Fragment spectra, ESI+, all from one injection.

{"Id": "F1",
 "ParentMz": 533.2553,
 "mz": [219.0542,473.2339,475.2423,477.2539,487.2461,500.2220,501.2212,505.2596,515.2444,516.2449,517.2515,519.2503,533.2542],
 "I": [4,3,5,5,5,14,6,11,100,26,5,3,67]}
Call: Tentative composition C33H33N4O3+. Retention 7.7 min.
Assigned peaks: 477.2539 C32H33N2O2+; 500.2220 C32H28N4O2+•; 505.2596 C32H33N4O2+; 515.2444 C33H31N4O2+; 533.2542 C33H33N4O3+ precursor

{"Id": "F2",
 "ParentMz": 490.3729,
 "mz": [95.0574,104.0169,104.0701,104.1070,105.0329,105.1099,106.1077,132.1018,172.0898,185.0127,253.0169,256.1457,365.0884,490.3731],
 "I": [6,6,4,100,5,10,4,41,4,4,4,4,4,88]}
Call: Likely LDGCC 16:0, CCCCCCCCCCCCCCCC(=O)OCC(O)COC(OCC[N+](C)(C)C)C(=O)[O-] or a close isomer (C26H51NO7, [M+H]+). This scan alone may not settle the call. Retention 6.3 min.
Ranked candidates for C26H51NO7 [M+H]+: LDGCC 16:0, CCCCCCCCCCCCCCCC(=O)OCC(O)COC(OCC[N+](C)(C)C)C(=O)[O-] 0.72; not listed 0.28
Assigned peaks: 104.1070 C5H14NO+; 105.0329 C7H5O+; 132.1018 C6H14NO2+; 490.3731 C26H52NO7+ precursor

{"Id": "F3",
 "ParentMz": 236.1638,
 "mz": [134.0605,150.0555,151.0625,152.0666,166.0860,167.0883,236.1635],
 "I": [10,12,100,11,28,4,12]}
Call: Ion C14H22NO2+, likely [M+H]+ of C14H21NO2; structure open. Likely class: Benzene and substituted derivatives. Retention 6.3 min.
Ranked candidates for C14H21NO2 [M+H]+: Padimate A, CCCCCOC(=O)c1ccc(N(C)C)cc1 0.28; not listed 0.72
Assigned peaks: 134.0605 C8H8NO+; 150.0555 C8H8NO2+; 151.0625 C8H9NO2+•; 166.0860 C9H12NO2+; 236.1635 C14H22NO2+ precursor

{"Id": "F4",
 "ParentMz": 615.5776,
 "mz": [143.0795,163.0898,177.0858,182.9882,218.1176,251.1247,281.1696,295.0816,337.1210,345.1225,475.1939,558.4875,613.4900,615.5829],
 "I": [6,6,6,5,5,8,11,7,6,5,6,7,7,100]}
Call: Tentative composition C38H76N2NaO2+. Another ion of the same compound would help confirm this. Retention 9.5 min.

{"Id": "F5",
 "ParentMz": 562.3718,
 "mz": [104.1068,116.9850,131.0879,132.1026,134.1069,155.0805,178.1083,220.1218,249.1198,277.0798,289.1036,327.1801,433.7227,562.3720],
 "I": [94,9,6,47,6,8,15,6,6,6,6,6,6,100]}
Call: Likely LDGCC 22:6, CCC=CCC=CCC=CCC=CCC=CCC=CCCC(=O)OCC(O)COC(OCC[N+](C)(C)C)C(=O)[O-] or a close isomer (C32H51NO7, [M+H]+). Retention 5.9 min.
Ranked candidates for C32H51NO7 [M+H]+: LDGCC 22:6, CCC=CCC=CCC=CCC=CCC=CCC=CCCC(=O)OCC(O)COC(OCC[N+](C)(C)C)C(=O)[O-] 0.75; not listed 0.25
Assigned peaks: 104.1068 C5H14NO+; 132.1026 C6H14NO2+; 178.1083 C7H16NO4+; 327.1801 C17H27O6+; 562.3720 C32H52NO7+ precursor

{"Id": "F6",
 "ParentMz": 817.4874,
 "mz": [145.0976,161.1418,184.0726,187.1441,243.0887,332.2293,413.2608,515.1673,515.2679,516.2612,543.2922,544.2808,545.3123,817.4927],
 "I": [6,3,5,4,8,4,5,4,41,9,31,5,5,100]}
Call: Low-mass fragments fit 145.0976 C6H13N2O2+. No formula scored well. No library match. Retention 8.4 min.

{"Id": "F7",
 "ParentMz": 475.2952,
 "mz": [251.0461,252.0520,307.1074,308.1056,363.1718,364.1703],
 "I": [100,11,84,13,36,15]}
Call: Ion C28H44O4P+, likely [M+H]+ of C28H43O4P; structure open. This scan alone may not settle the call. Retention 7.1 min.
Ranked candidates for C28H43O4P [M+H]+: bis(2,4-ditert-butylphenyl) hydrogen phosphate, CC(C)(C)c1ccc(OP(=O)(O)Oc2ccc(C(C)(C)C)cc2C(C)(C)C)c(C(C)(C)C)c1 0.42; not listed 0.58
Assigned peaks: 251.0461 C12H12O4P+; 363.1718 C20H28O4P+

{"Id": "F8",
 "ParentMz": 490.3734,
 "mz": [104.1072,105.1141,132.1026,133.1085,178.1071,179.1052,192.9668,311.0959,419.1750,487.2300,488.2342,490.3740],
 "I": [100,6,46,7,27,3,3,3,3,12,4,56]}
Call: Likely LDGCC 16:0, CCCCCCCCCCCCCCCC(=O)OCC(O)COC(OCC[N+](C)(C)C)C(=O)[O-] or a close isomer (C26H51NO7, [M+H]+). This scan alone may not settle the call. Retention 6.1 min.
Ranked candidates for C26H51NO7 [M+H]+: LDGCC 16:0, CCCCCCCCCCCCCCCC(=O)OCC(O)COC(OCC[N+](C)(C)C)C(=O)[O-] 0.76; not listed 0.24
Assigned peaks: 104.1072 C5H14NO+; 132.1026 C6H14NO2+; 178.1071 C7H16NO4+; 490.3740 C26H52NO7+ precursor

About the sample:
Study organism: Coral
MS platform: Q Exactive
Study: Coral Organelles
